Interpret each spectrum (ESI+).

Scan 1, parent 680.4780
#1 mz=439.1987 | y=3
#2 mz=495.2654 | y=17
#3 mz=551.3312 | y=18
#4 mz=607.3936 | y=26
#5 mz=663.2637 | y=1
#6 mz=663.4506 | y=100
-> Tentatively Tris(2,4-di-tert-butylphenyl)phosphate, CC(C)(C)c1ccc(OP(=O)(Oc2ccc(C(C)(C)C)cc2C(C)(C)C)Oc2ccc(C(C)(C)C)cc2C(C)(C)C)c(C(C)(C)C)c1 (C42H63O4P, [M+NH4]+). (p = 0.61). RT = 9.5 min.
Ranked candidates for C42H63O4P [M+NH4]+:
  Tris(2,4-di-tert-butylphenyl)phosphate, CC(C)(C)c1ccc(OP(=O)(Oc2ccc(C(C)(C)C)cc2C(C)(C)C)Oc2ccc(C(C)(C)C)cc2C(C)(C)C)c(C(C)(C)C)c1 61%
  tris(3,5-ditert-butylphenyl) phosphate, CC(C)(C)c1cc(OP(=O)(Oc2cc(C(C)(C)C)cc(C(C)(C)C)c2)Oc2cc(C(C)(C)C)cc(C(C)(C)C)c2)cc(C(C)(C)C)c1 4%
  other 35%
Fragment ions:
  495.2654 C30H40O4P+ (loss of C12H27N)
  663.4506 C42H64O4P+ (loss of NH3)

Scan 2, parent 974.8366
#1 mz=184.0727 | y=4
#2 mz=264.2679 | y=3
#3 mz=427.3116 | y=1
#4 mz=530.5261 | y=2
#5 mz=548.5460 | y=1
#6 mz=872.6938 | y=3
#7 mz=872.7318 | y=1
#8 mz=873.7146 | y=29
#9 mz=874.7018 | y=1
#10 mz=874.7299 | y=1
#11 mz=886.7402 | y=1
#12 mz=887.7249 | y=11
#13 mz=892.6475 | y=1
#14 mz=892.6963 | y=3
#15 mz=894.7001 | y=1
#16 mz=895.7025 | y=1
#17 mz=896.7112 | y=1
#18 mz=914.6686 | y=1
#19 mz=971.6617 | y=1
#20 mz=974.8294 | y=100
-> Tentative composition C60H112NO8+. This ion alone may not settle the call. (p = 0.57). RT = 9.4 min.
Fragment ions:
  184.0727 C9H12O4+•
  264.2679 C18H34N+
  872.7318 C54H98NO7+ (loss of C6H14O)
  873.7146 C54H97O8+ (loss of C6H15N)
  974.8294 precursor

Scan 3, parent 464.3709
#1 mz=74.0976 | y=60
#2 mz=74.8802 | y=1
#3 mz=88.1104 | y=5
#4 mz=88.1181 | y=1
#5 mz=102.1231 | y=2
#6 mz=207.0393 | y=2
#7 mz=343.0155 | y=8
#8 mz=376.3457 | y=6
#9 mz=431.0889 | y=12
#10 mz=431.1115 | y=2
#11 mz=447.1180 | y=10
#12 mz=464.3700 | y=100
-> Tentative composition C28H50NO4+. A better scan would help confirm this. RT = 10.8 min

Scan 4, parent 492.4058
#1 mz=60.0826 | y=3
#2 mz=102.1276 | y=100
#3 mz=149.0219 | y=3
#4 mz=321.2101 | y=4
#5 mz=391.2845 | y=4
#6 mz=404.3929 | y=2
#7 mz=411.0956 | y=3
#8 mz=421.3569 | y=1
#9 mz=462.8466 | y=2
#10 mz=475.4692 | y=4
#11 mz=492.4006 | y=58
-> Tentative composition C30H54NO4+. A better scan would help confirm this. (p = 0.72). RT = 9.5 min.
Fragment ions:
  102.1276 C6H16N+
  492.4006 precursor

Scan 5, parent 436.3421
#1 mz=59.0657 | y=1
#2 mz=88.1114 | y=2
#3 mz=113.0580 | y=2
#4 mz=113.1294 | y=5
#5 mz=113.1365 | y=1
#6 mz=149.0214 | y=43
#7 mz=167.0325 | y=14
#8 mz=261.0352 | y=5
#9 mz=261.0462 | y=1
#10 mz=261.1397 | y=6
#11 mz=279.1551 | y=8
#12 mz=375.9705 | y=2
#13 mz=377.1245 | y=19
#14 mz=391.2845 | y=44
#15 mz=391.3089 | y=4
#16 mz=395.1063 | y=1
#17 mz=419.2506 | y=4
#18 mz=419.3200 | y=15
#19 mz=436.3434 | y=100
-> The ion is C26H46NO4+. A better scan would help confirm this. RT = 9.6 min

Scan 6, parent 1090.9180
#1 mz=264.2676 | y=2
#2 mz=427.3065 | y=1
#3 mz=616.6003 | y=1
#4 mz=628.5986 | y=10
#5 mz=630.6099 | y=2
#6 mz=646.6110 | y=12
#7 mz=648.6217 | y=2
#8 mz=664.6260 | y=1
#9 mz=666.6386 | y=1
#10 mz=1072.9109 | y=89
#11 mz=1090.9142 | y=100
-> [M+H]+ of C66H123NO10; a weak lead is CCCCCCC=CCCCCCCCCCC(=O)OC1C(OCC(NC(=O)C(O)CCCCCCCCCCCCCCC=CCCCCCCCC)C(O)C=CCCCCCCCCCCC)OC(CO)C(O)C1O or something close to it. (p = 0.53). RT = 9.8 min.
Ranked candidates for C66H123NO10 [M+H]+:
  CCCCCCC=CCCCCCCCCCC(=O)OC1C(OCC(NC(=O)C(O)CCCCCCCCCCCCC=CCCCCCCCC)C(O)C=CCCCCCCCCCCCCC)OC(CO)C(O)C1O 30%
  CCCCCCC=CCCCCCCCCCC(=O)OC1C(OCC(NC(=O)C(O)CCCCCCCCCCCCCCC=CCCCCCCCC)C(O)C=CCCCCCCCCCCC)OC(CO)C(O)C1O 5%
  other 65%
Fragment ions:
  646.6110 C42H80NO3+
  1072.9109 C66H122NO9+ (loss of H2O)
  1090.9142 precursor

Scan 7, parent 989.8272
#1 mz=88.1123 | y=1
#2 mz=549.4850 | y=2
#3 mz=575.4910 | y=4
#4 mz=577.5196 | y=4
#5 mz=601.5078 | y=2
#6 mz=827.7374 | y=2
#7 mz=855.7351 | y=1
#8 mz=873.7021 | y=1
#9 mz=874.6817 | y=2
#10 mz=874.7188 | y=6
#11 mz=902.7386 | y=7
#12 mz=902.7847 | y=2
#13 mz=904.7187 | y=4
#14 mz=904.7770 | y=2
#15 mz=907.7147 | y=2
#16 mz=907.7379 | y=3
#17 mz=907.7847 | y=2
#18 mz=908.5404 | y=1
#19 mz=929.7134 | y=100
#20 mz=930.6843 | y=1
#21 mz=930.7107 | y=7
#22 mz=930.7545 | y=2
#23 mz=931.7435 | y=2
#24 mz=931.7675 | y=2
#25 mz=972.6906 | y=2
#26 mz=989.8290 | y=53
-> The ion is C63H109N2O6+. This ion alone may not settle the call. Some main peaks are unassigned, so the spectrum may be mixed. RT = 10.4 min

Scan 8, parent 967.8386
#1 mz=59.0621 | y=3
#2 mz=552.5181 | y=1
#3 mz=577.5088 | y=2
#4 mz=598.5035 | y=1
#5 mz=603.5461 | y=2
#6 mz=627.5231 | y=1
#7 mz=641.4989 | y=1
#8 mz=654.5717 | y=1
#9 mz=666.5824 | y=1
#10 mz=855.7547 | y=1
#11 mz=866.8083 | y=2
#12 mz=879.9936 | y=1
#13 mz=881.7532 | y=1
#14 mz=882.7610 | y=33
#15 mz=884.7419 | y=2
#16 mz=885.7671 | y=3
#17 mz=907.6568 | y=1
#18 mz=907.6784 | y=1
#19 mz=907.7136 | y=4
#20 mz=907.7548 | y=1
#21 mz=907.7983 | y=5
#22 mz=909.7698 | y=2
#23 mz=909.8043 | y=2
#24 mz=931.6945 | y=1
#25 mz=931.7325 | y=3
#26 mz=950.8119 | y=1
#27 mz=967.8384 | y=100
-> Tentative composition C61H111N2O6+. This ion alone may not settle the call. (p = 0.70). RT = 10.6 min.
Fragment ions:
  577.5088 C39H65N2O+
  882.7610 C57H102O6+•
  907.7983 C59H105NO5+•
  909.8043 C58H105N2O5+ (loss of C3H6O)
  967.8384 precursor

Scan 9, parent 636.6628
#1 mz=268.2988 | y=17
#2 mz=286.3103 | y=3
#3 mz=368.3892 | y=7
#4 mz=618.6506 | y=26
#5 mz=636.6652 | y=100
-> [M+H]+ of C42H85NO2; a weak lead is N-[(2S,3R)-3-hydroxyoctadecan-2-yl]tetracosanamide, CCCCCCCCCCCCCCCCCCCCCCCC(=O)NC(C)C(O)CCCCCCCCCCCCCCC or something close to it. (p = 0.53). RT = 9.4 min.
Ranked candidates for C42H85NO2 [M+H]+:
  N-[(2S,3R)-3-hydroxyoctadecan-2-yl]tetracosanamide, CCCCCCCCCCCCCCCCCCCCCCCC(=O)NC(C)C(O)CCCCCCCCCCCCCCC 53%
  N-(1-hydroxyoctadecan-2-yl)tetracosanamide, CCCCCCCCCCCCCCCCCCCCCCCC(=O)NC(CO)CCCCCCCCCCCCCCCC 5%
  other 42%
Fragment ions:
  268.2988 C18H38N+
  286.3103 C18H40NO+
  368.3892 C24H50NO+
  618.6506 C42H84NO+ (loss of H2O)
  636.6652 precursor

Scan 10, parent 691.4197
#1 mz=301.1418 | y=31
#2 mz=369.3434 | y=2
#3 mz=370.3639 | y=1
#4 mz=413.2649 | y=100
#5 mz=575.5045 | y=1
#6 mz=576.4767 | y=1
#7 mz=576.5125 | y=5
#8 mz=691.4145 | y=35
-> Tentative composition C40H60NaO8+. (p = 0.65). RT = 10.5 min.
Fragment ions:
  413.2649 C24H38NaO4+
  691.4145 precursor

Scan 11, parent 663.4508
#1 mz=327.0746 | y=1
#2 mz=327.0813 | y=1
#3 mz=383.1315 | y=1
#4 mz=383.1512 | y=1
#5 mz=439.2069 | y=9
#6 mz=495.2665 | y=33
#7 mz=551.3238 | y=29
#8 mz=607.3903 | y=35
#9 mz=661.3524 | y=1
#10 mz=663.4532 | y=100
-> Tentatively Tris(2,4-di-tert-butylphenyl)phosphate, CC(C)(C)c1ccc(OP(=O)(Oc2ccc(C(C)(C)C)cc2C(C)(C)C)Oc2ccc(C(C)(C)C)cc2C(C)(C)C)c(C(C)(C)C)c1 (C42H63O4P, [M+H]+). (p = 0.69). RT = 9.7 min.
Ranked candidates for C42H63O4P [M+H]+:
  Tris(2,4-di-tert-butylphenyl)phosphate, CC(C)(C)c1ccc(OP(=O)(Oc2ccc(C(C)(C)C)cc2C(C)(C)C)Oc2ccc(C(C)(C)C)cc2C(C)(C)C)c(C(C)(C)C)c1 69%
  tris(3,5-ditert-butylphenyl) phosphate, CC(C)(C)c1cc(OP(=O)(Oc2cc(C(C)(C)C)cc(C(C)(C)C)c2)Oc2cc(C(C)(C)C)cc(C(C)(C)C)c2)cc(C(C)(C)C)c1 4%
  other 27%
Fragment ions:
  495.2665 C30H40O4P+ (loss of C12H24)
  551.3238 C34H48O4P+ (loss of C8H16)
  607.3903 C38H56O4P+ (loss of C4H8)
  663.4532 precursor

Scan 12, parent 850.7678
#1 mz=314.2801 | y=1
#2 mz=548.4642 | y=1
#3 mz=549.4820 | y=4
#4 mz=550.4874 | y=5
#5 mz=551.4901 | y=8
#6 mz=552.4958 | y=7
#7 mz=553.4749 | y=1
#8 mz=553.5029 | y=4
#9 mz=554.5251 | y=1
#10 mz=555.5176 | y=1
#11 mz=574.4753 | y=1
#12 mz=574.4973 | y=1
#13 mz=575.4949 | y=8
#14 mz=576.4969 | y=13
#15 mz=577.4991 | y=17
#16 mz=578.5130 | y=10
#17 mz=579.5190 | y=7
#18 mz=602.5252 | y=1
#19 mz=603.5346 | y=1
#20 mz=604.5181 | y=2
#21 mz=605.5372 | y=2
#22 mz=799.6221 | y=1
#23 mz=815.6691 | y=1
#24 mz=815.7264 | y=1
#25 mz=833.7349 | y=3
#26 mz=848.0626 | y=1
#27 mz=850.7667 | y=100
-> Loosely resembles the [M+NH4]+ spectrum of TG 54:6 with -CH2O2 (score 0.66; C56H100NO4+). RT = 10.2 min

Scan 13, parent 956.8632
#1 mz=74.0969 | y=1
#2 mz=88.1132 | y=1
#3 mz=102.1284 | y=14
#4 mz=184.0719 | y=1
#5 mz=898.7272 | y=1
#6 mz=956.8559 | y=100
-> Tentative composition C61H114NO6+. (p = 0.88). RT = 10.3 min

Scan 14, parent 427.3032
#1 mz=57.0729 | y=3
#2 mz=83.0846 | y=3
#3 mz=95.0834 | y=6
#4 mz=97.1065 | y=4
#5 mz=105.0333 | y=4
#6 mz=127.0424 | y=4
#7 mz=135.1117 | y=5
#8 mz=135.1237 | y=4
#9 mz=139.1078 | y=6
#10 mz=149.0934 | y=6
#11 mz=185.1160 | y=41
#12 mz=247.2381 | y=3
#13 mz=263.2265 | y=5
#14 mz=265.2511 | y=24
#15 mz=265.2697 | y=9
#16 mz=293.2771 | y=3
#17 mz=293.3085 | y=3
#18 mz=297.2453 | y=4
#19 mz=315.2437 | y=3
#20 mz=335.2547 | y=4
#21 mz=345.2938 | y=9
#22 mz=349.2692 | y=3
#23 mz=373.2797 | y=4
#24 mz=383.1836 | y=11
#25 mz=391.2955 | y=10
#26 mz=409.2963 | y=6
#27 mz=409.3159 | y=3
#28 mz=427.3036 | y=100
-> Likely formula C24H42O6 ([M+H]+, ion C24H43O6+). A better scan would help confirm this. (p = 0.74). RT = 9.8 min.
Ranked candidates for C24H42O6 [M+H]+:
  2-[2-[(Z)-octadec-9-enoyl]oxypropanoyloxy]propanoic acid, CCCCCCCCC=CCCCCCCCC(=O)OC(C)C(=O)OC(C)C(=O)O 17%
  2-(2-hydroxypropanoyloxy)propanoyl octadec-9-enoate, CCCCCCCCC=CCCCCCCCC(=O)OC(=O)C(C)OC(=O)C(C)O 3%
  CCCCCCCCC=CCCCCCCCC(=O)OOC(=O)C(C)=CC(O)CO 3%
  4-hydroxy-2-methyl-2-octadec-9-enoyloxy-3-oxopentanoic acid, CCCCCCCCC=CCCCCCCCC(=O)OC(C)(C(=O)O)C(=O)C(C)O 3%
  other 74%
Fragment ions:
  83.0846 C6H11+
  105.0333 C7H5O+
  185.1160 C10H17O3+
  265.2511 C18H33O+ (loss of C6H10O5)
  409.2963 C24H41O5+ (loss of H2O)
  427.3036 precursor

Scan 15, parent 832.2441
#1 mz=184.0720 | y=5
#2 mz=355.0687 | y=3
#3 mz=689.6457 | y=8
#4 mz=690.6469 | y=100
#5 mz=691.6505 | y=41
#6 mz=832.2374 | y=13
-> Reads as siloxane background ion. A better scan would help confirm this. (p = 0.90). RT = 9.0 min

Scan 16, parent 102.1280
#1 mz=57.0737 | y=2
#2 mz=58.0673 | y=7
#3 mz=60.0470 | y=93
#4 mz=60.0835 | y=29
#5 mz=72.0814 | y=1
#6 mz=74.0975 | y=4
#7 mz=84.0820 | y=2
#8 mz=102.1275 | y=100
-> Tentative composition C6H16N+. RT = 9.6 min

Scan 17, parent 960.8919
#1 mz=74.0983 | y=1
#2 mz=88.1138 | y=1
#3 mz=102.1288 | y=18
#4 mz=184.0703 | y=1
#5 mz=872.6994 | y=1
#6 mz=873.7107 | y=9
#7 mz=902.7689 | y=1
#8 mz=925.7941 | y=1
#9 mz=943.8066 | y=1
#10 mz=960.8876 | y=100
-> Tentative composition C61H118NO6+. A better scan would help confirm this. RT = 10.7 min

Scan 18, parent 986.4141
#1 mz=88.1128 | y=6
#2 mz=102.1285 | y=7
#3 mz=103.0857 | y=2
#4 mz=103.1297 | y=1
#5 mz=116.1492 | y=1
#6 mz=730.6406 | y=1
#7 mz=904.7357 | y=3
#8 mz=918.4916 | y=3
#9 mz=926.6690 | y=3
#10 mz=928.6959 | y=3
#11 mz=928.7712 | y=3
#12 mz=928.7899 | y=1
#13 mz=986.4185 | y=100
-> Fragments with one fitting formula: 103.0857 C4H11N2O+, 102.1285 C6H16N+, 88.1128 C5H14N+. RT = 10.5 min

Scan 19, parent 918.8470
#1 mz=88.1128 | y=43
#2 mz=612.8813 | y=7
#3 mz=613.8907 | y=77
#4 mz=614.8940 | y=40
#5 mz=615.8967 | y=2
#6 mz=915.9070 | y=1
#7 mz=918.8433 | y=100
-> Tentative composition C58H112NO6+. RT = 10.4 min

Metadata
Organism or sample type: Mus musculus
Study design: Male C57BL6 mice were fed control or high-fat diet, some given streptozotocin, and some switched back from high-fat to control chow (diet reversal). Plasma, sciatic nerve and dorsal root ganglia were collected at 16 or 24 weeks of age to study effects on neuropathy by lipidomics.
Time: 16 weeks of age
Treatment: control diet
Strain: C57BL/6
Material: sciatic nerve
Data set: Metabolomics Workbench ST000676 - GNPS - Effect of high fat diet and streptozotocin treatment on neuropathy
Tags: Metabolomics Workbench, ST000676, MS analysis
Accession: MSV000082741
